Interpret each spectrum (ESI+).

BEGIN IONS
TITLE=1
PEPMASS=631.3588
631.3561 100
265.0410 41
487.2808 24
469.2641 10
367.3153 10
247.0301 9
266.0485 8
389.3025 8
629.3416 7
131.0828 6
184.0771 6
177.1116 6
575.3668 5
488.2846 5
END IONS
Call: Tentative composition C30H57NaO10P+. RT = 656 s

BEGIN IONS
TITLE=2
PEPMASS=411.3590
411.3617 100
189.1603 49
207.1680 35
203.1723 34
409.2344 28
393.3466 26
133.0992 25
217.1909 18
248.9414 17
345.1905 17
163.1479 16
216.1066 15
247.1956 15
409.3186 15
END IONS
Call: Tentative composition C29H47O+. This scan alone may not settle the call. Much of the strong signal is not assigned to this ion. RT = 604 s

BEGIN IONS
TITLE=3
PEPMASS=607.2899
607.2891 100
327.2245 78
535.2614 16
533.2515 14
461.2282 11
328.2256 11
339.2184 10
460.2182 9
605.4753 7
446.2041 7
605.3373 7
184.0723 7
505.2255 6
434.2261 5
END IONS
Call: Tentative composition C36H39N4O5+. This scan alone may not settle the call. RT = 629 s

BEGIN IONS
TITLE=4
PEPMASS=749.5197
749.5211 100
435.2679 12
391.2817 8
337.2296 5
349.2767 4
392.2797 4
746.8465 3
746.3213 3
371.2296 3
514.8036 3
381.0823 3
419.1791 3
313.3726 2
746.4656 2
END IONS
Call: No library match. Formula: undetermined. RT = 632 s

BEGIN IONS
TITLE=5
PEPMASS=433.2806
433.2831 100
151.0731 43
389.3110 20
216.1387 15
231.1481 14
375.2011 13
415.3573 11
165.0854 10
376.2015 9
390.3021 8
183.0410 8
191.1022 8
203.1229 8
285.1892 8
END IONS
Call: Composition C28H37N2O2+; not identified further. This scan alone may not settle the call. RT = 651 s

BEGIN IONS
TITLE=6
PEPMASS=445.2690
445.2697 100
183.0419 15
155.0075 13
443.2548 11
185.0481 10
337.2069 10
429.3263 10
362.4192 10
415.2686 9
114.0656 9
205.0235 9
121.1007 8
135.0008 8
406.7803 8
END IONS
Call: Tentative composition C21H43NaO6P+. Another ion of the same compound would help confirm this. RT = 601 s

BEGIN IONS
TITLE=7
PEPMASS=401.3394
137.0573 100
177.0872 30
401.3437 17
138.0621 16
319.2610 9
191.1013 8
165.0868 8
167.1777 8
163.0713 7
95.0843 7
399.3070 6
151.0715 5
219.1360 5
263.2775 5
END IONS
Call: Composition C27H45O2+; not identified further. This scan alone may not settle the call. Much of the strong signal is not assigned to this ion. RT = 616 s

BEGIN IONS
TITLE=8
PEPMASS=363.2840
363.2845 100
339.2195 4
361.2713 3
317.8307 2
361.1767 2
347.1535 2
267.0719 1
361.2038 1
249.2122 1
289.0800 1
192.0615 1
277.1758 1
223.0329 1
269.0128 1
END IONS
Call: Tentative composition C21H40NaO3+. Another ion of the same compound would help confirm this. RT = 630 s

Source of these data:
Organism or sample type: Mus musculus
Instrument: maXis
Preparation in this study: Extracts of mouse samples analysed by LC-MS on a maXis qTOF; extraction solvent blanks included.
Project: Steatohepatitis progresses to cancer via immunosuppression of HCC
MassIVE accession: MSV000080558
